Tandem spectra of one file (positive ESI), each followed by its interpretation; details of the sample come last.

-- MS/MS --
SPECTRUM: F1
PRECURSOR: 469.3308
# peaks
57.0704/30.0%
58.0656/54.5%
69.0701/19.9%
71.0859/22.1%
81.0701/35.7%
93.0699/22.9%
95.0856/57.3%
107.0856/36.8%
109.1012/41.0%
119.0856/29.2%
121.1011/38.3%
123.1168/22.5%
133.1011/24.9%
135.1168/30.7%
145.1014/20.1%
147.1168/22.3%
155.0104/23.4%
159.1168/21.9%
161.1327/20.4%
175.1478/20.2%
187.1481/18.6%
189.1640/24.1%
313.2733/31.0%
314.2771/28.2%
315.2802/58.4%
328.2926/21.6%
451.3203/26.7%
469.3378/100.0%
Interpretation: Formula candidates: C22H49N2O6S+ 0.79. Top candidate: [M+H]+ of C22H48N2O6S. Assuming C22H49N2O6S+: assigned ions: 451.3203 C22H47N2O5S+, 315.2802 C21H35N2+, 313.2733 C19H37O3+, 189.1640 C14H21+, 187.1481 C14H19+, 175.1478 C13H19+, 119.0856 C9H11+, 109.1012 C8H13+, 107.0856 C8H11+, 95.0856 C7H11+, 93.0699 C7H9+, 81.0701 C6H9+, 71.0859 C5H11+, 69.0701 C5H9+, 58.0656 C3H8N+, 57.0704 C4H9+. Neutral losses: H2O to 451.3203. Elutes at 6.3 min.

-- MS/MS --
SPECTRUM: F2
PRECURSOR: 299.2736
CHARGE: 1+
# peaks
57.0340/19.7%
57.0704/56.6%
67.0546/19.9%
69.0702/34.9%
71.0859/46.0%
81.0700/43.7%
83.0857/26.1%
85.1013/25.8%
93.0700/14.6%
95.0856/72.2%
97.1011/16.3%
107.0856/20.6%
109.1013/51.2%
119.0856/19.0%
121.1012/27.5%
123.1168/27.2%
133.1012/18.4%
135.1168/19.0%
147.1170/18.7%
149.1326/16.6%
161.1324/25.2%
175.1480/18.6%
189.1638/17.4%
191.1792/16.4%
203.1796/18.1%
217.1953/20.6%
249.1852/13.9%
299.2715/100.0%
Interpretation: Formula candidates: C22H35+ 0.90. Assuming C22H35+: peaks explained: 217.1953 C16H25+, 203.1796 C15H23+, 191.1792 C14H23+, 189.1638 C14H21+, 175.1480 C13H19+, 119.0856 C9H11+, 109.1013 C8H13+, 107.0856 C8H11+, 97.1011 C7H13+, 95.0856 C7H11+, 93.0700 C7H9+, 85.1013 C6H13+, 83.0857 C6H11+, 81.0700 C6H9+, 71.0859 C5H11+, 69.0702 C5H9+, 67.0546 C5H7+, 57.0704 C4H9+. Elutes at 6.3 min.

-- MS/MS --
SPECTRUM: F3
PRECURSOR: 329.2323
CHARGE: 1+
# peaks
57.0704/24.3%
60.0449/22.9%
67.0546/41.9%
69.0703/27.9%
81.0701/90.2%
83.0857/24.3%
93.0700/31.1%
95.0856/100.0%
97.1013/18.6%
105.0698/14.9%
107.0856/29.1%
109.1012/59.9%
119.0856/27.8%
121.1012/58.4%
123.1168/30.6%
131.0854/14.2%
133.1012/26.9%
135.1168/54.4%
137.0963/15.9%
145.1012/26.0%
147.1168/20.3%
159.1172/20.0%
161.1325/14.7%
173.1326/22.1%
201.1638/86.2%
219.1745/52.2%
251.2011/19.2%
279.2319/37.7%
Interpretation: Likely formula C18H32O5 ([M+H]+, ion C18H33O5+). Confidence 0.87. Elutes at 6.4 min.
Peak formulas, by exact mass: 251.2011 C16H27O2+ (C2H6O3 lost) | 219.1745 C15H23O+ (C3H10O4 lost) | 201.1638 C15H21+ (C3H12O5 lost) | 173.1326 C13H17+ (C5H16O5 lost) | 137.0963 C9H13O+ (C9H20O4 lost) | 119.0856 C9H11+ | 109.1012 C8H13+ | 107.0856 C8H11+ | 105.0698 C8H9+ | 97.1013 C7H13+ | 95.0856 C7H11+ | 93.0700 C7H9+ | 83.0857 C6H11+ | 81.0701 C6H9+ | 69.0703 C5H9+ | 67.0546 C5H7+ | 57.0704 C4H9+

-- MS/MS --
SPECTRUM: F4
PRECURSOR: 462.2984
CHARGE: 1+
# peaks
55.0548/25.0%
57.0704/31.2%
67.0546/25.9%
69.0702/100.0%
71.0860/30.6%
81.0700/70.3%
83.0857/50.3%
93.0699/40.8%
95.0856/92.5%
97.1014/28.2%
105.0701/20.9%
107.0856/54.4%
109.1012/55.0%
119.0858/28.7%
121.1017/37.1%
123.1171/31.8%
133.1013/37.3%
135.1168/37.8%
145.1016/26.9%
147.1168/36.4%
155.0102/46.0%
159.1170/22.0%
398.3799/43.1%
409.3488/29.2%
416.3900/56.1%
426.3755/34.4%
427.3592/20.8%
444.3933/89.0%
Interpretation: Tentatively the lipid LPE 18:1 (C23H46NO7P, [M+H-H2O]+). This ion alone may not settle the call. Confidence 0.54. Elutes at 6.4 min.
Peak formulas, by exact mass: 155.0102 C3H8O5P+ | 119.0858 C9H11+ | 109.1012 C8H13+ | 107.0856 C8H11+ | 105.0701 C8H9+ | 97.1014 C7H13+ | 95.0856 C7H11+ | 93.0699 C7H9+ | 83.0857 C6H11+ | 81.0700 C6H9+ | 71.0860 C5H11+ | 69.0702 C5H9+ | 67.0546 C5H7+ | 57.0704 C4H9+ | 55.0548 C4H7+

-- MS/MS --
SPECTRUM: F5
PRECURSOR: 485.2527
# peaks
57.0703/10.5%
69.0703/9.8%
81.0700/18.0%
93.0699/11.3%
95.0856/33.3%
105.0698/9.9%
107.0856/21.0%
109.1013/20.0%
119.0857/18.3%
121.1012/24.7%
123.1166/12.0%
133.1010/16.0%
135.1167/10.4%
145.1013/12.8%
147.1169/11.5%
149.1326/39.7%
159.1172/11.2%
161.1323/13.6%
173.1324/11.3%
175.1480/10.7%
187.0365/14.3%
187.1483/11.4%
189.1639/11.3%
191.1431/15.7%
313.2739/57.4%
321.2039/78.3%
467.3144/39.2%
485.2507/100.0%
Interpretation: Likely formula C26H38O7 ([M+Na]+, ion C26H38NaO7+). Confidence 0.85. Elutes at 6.4 min.
Peak formulas, by exact mass: 485.2507 precursor | 321.2039 C17H30NaO4+ (C9H8O3 lost) | 191.1431 C13H19O+ | 189.1639 C14H21+ | 187.1483 C14H19+ | 187.0365 C9H8NaO3+ | 175.1480 C13H19+ | 173.1324 C13H17+ | 119.0857 C9H11+ | 109.1013 C8H13+ | 107.0856 C8H11+ | 105.0698 C8H9+ | 95.0856 C7H11+ | 93.0699 C7H9+ | 81.0700 C6H9+ | 69.0703 C5H9+ | 57.0703 C4H9+

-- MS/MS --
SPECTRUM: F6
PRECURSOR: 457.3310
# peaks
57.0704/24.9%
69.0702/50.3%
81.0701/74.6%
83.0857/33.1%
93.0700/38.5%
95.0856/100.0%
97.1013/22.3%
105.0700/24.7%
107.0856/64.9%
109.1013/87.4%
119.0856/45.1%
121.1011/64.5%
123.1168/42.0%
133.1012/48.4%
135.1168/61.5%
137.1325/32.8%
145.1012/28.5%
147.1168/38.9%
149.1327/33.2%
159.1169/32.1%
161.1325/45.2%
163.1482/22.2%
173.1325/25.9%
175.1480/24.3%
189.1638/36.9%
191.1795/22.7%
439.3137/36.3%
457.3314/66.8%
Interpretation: Formula candidates: C29H45O4+ 0.88. Assuming C29H45O4+: fragments: 191.1795 C14H23+, 189.1638 C14H21+, 175.1480 C13H19+, 173.1325 C13H17+, 163.1482 C12H19+, 137.1325 C10H17+, 119.0856 C9H11+, 109.1013 C8H13+, 107.0856 C8H11+, 105.0700 C8H9+, 97.1013 C7H13+, 95.0856 C7H11+, 93.0700 C7H9+, 83.0857 C6H11+, 81.0701 C6H9+, 69.0702 C5H9+, 57.0704 C4H9+. Elutes at 6.5 min.

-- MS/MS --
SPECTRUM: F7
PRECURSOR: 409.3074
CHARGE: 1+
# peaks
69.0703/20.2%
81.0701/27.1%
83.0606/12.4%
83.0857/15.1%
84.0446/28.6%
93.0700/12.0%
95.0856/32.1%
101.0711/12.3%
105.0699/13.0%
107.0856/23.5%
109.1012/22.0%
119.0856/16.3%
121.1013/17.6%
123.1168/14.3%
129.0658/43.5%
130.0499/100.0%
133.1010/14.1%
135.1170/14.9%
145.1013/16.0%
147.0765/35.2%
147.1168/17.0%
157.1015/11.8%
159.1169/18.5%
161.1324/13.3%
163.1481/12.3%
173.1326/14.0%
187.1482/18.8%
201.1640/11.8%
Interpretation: Likely formula C23H40N2O4 ([M+H]+, ion C23H41N2O4+). Class: Carboxylic acids and derivatives. A better scan would help confirm this. Confidence 0.77. Elutes at 6.5 min.
Peak formulas, by exact mass: 201.1640 C15H21+ | 187.1482 C14H19+ | 173.1326 C13H17+ | 163.1481 C12H19+ | 157.1015 C12H13+ | 147.0765 C5H11N2O3+ | 130.0499 C5H8NO3+ | 129.0658 C5H9N2O2+ | 119.0856 C9H11+ | 109.1012 C8H13+ | 107.0856 C8H11+ | 105.0699 C8H9+ | 101.0711 C4H9N2O+ | 95.0856 C7H11+ | 93.0700 C7H9+ | 84.0446 C4H6NO+ | 83.0857 C6H11+ | 83.0606 C4H7N2+ | 81.0701 C6H9+ | 69.0703 C5H9+

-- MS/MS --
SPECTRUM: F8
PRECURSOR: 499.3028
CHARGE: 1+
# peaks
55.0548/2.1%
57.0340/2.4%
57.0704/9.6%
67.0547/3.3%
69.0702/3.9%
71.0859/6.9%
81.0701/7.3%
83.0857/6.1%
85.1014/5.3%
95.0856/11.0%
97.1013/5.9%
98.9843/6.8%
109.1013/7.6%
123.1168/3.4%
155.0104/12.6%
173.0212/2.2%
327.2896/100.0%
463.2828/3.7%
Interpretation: Tentatively the lipid LPG 17:0 (C23H47O9P, [M+H]+). Confidence 0.66. Elutes at 6.5 min.
Peak formulas, by exact mass: 327.2896 C20H39O3+ (C3H9O6P lost) | 155.0104 C3H8O5P+ | 109.1013 C8H13+ | 98.9843 H4O4P+ | 97.1013 C7H13+ | 95.0856 C7H11+ | 85.1014 C6H13+ | 83.0857 C6H11+ | 81.0701 C6H9+ | 71.0859 C5H11+ | 57.0704 C4H9+

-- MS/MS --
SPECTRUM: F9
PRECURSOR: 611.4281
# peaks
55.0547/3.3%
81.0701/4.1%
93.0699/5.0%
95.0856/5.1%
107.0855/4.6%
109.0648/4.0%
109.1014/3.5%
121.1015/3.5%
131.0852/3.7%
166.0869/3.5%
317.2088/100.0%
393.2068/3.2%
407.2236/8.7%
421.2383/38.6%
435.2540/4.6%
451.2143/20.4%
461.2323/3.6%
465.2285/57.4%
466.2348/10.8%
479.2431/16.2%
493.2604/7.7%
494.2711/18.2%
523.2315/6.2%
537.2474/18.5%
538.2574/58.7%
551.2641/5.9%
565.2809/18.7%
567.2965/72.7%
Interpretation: Tentative composition C36H60NaO6+. This ion alone may not settle the call. Elutes at 6.5 min.

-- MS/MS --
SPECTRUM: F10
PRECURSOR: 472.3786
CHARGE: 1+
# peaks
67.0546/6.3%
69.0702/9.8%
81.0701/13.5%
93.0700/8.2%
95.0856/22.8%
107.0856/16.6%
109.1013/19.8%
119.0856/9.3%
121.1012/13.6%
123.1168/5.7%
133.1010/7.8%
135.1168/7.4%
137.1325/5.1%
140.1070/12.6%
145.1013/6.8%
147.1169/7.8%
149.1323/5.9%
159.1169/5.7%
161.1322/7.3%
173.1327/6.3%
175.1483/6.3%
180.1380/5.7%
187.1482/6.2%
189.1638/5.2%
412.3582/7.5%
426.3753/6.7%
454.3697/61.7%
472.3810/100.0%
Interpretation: Composition C30H50NO3+; not identified further. Confidence 0.99. Elutes at 6.5 min.
Peak formulas, by exact mass: 472.3810 precursor | 412.3582 C28H46NO+ (C2H4O2 lost) | 189.1638 C14H21+ | 187.1482 C14H19+ | 180.1380 C11H18NO+ | 175.1483 C13H19+ | 173.1327 C13H17+ | 140.1070 C8H14NO+ | 137.1325 C10H17+ | 119.0856 C9H11+ | 109.1013 C8H13+ | 107.0856 C8H11+ | 95.0856 C7H11+ | 93.0700 C7H9+ | 81.0701 C6H9+ | 69.0702 C5H9+ | 67.0546 C5H7+

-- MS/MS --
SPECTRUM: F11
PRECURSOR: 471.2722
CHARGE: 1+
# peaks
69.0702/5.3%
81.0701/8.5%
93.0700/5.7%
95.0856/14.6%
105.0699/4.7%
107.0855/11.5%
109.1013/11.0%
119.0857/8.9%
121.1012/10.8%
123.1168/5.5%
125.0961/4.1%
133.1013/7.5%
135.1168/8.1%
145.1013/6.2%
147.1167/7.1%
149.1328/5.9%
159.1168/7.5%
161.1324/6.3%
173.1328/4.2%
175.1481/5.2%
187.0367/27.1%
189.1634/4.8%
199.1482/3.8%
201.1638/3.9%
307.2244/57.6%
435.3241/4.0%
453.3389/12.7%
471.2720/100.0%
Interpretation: Tentative composition C26H40NaO6+. Confidence 0.84. Elutes at 6.6 min.
Peak formulas, by exact mass: 471.2720 precursor | 307.2244 C17H32NaO3+ (C9H8O3 lost) | 201.1638 C15H21+ | 199.1482 C15H19+ | 189.1634 C14H21+ | 187.0367 C9H8NaO3+ | 175.1481 C13H19+ | 173.1328 C13H17+ | 125.0961 C8H13O+ | 119.0857 C9H11+ | 109.1013 C8H13+ | 107.0855 C8H11+ | 105.0699 C8H9+ | 95.0856 C7H11+ | 93.0700 C7H9+ | 81.0701 C6H9+ | 69.0702 C5H9+

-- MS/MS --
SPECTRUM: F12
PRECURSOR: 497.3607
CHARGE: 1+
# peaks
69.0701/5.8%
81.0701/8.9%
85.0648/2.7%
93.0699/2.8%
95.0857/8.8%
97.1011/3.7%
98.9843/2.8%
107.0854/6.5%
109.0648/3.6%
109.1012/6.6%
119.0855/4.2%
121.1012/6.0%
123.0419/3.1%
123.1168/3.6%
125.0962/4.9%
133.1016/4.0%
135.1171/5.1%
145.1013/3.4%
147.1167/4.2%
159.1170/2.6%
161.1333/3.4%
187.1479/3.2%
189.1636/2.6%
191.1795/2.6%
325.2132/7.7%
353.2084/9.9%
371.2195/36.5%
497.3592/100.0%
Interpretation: Likely formula C30H50O4 ([M+Na]+, ion C30H50NaO4+). Confidence 0.83. Elutes at 6.7 min.
Peak formulas, by exact mass: 497.3592 precursor | 371.2195 C21H32NaO4+ (C9H18 lost) | 353.2084 C21H30NaO3+ (C9H20O lost) | 325.2132 C20H30NaO2+ (C10H20O2 lost) | 191.1795 C14H23+ | 189.1636 C14H21+ | 187.1479 C14H19+ | 125.0962 C8H13O+ | 123.0419 C5H8NaO2+ | 119.0855 C9H11+ | 109.1012 C8H13+ | 109.0648 C7H9O+ | 107.0854 C8H11+ | 97.1011 C7H13+ | 95.0857 C7H11+ | 93.0699 C7H9+ | 85.0648 C5H9O+ | 81.0701 C6H9+ | 69.0701 C5H9+

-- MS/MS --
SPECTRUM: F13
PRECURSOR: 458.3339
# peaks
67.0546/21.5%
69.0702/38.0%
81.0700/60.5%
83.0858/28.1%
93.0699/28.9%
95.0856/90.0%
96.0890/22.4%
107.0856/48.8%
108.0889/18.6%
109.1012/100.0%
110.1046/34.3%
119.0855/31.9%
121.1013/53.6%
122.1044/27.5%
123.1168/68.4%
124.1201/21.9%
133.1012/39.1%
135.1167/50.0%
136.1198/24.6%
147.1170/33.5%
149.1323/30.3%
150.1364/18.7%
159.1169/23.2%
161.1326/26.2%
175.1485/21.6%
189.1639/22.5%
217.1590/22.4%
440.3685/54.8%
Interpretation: Composition C29H45O4+; not identified further. What was isolated is the M+1 isotope of that ion. Confidence 0.94. Elutes at 6.7 min.

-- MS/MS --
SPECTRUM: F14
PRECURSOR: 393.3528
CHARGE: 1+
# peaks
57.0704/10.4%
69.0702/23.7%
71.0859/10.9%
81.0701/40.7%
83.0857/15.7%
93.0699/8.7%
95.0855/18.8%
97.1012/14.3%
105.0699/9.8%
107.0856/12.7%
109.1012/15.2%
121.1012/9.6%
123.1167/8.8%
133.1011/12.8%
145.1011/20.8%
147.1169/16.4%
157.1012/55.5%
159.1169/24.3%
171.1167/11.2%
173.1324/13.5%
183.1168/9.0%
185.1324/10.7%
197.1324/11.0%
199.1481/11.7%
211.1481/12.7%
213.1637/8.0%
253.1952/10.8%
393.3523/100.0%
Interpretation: Tentative composition C29H45+. Confidence 0.77. Elutes at 6.8 min.
Peak formulas, by exact mass: 393.3523 precursor | 253.1952 C19H25+ (C10H20 lost) | 213.1637 C16H21+ (C13H24 lost) | 211.1481 C16H19+ (C13H26 lost) | 199.1481 C15H19+ (C14H26 lost) | 197.1324 C15H17+ (C14H28 lost) | 185.1324 C14H17+ | 183.1168 C14H15+ | 173.1324 C13H17+ | 171.1167 C13H15+ | 157.1012 C12H13+ | 109.1012 C8H13+ | 107.0856 C8H11+ | 105.0699 C8H9+ | 97.1012 C7H13+ | 95.0855 C7H11+ | 93.0699 C7H9+ | 83.0857 C6H11+ | 81.0701 C6H9+ | 71.0859 C5H11+ | 69.0702 C5H9+ | 57.0704 C4H9+

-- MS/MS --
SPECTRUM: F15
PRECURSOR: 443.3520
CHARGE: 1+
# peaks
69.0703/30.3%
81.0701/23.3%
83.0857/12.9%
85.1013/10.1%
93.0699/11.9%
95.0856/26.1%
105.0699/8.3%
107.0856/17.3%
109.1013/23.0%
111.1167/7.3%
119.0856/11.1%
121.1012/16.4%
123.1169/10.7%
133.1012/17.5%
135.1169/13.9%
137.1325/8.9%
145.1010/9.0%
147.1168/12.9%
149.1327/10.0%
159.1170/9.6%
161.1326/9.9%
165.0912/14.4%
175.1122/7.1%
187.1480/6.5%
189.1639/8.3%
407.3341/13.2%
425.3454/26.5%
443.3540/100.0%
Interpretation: Likely formula C29H46O3 ([M+H]+, ion C29H47O3+). Confidence 0.80. Elutes at 6.9 min.
Peak formulas, by exact mass: 443.3540 precursor | 189.1639 C14H21+ | 187.1480 C14H19+ | 175.1122 C12H15O+ | 165.0912 C10H13O2+ | 137.1325 C10H17+ | 119.0856 C9H11+ | 111.1167 C8H15+ | 109.1013 C8H13+ | 107.0856 C8H11+ | 105.0699 C8H9+ | 95.0856 C7H11+ | 93.0699 C7H9+ | 85.1013 C6H13+ | 83.0857 C6H11+ | 81.0701 C6H9+ | 69.0703 C5H9+

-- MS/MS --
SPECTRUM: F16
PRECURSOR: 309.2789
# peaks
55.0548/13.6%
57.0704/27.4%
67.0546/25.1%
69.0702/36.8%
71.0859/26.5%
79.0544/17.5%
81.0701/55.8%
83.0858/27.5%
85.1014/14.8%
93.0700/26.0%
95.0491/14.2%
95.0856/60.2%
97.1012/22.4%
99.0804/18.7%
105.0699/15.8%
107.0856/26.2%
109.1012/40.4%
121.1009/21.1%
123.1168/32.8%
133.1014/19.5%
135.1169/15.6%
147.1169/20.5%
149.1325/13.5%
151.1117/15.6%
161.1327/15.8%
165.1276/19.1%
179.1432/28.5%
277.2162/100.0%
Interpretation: Composition C20H37O2+; not identified further. Confidence 1.00. Elutes at 7.0 min.
Peak formulas, by exact mass: 179.1432 C12H19O+ (C8H18O lost) | 165.1276 C11H17O+ (C9H20O lost) | 151.1117 C10H15O+ (C10H22O lost) | 109.1012 C8H13+ | 107.0856 C8H11+ | 105.0699 C8H9+ | 99.0804 C6H11O+ | 97.1012 C7H13+ | 95.0856 C7H11+ | 95.0491 C6H7O+ | 93.0700 C7H9+ | 85.1014 C6H13+ | 83.0858 C6H11+ | 81.0701 C6H9+ | 79.0544 C6H7+ | 71.0859 C5H11+ | 69.0702 C5H9+ | 67.0546 C5H7+ | 57.0704 C4H9+ | 55.0548 C4H7+

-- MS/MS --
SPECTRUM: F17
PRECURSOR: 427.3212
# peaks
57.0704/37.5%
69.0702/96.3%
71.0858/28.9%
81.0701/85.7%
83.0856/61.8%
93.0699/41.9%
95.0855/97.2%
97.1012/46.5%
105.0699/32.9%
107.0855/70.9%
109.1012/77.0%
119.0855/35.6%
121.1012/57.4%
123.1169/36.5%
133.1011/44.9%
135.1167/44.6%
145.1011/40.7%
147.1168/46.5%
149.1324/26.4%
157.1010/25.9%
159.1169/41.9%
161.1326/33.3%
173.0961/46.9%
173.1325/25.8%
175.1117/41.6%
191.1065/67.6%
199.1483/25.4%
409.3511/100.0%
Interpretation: Composition C28H43O3+; not identified further. Class: Steroids and steroid derivatives. Confidence 1.00. Elutes at 7.1 min.
Peak formulas, by exact mass: 199.1483 C15H19+ | 191.1065 C12H15O2+ | 175.1117 C12H15O+ | 173.1325 C13H17+ | 173.0961 C12H13O+ | 157.1010 C12H13+ | 119.0855 C9H11+ | 109.1012 C8H13+ | 107.0855 C8H11+ | 105.0699 C8H9+ | 97.1012 C7H13+ | 95.0855 C7H11+ | 93.0699 C7H9+ | 83.0856 C6H11+ | 81.0701 C6H9+ | 71.0858 C5H11+ | 69.0702 C5H9+ | 57.0704 C4H9+

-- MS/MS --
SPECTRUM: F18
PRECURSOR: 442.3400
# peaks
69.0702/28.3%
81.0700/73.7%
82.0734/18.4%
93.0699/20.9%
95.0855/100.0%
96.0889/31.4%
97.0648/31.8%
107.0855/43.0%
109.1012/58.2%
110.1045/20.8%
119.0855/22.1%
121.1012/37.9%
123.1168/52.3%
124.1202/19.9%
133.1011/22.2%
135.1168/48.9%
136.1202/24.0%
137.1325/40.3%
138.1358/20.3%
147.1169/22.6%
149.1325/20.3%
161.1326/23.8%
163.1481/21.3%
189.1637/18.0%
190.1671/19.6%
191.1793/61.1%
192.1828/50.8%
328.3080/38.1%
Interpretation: Likely formula C29H44O3 ([M+H]+, ion C29H45O3+). Class: Prenol lipids. What was isolated is the M+1 isotope of that ion. Confidence 0.76. Elutes at 7.1 min.

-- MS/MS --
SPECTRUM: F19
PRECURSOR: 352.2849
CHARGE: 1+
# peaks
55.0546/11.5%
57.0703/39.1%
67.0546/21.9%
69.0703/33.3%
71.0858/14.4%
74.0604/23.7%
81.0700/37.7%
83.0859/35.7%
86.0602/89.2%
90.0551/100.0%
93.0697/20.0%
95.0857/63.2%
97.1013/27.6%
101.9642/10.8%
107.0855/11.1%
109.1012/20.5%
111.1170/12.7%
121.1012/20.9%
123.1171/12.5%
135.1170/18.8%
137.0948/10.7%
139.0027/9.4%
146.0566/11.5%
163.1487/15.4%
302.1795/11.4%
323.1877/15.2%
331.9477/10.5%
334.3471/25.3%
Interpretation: Probably FA 18:2 amide of alanine, C21H37NO3, as [M+H]+. Confidence 0.83. Elutes at 7.3 min.
Peak formulas, by exact mass: 163.1487 C12H19+ (C9H19NO3 lost) | 111.1170 C8H15+ | 109.1012 C8H13+ | 107.0855 C8H11+ | 97.1013 C7H13+ | 95.0857 C7H11+ | 93.0697 C7H9+ | 90.0551 C3H8NO2+ | 86.0602 C4H8NO+ | 83.0859 C6H11+ | 81.0700 C6H9+ | 74.0604 C3H8NO+ | 71.0858 C5H11+ | 69.0703 C5H9+ | 67.0546 C5H7+ | 57.0703 C4H9+ | 55.0546 C4H7+

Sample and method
Source given for the study: environmental samples
Instrument: Q Exactive
Preparation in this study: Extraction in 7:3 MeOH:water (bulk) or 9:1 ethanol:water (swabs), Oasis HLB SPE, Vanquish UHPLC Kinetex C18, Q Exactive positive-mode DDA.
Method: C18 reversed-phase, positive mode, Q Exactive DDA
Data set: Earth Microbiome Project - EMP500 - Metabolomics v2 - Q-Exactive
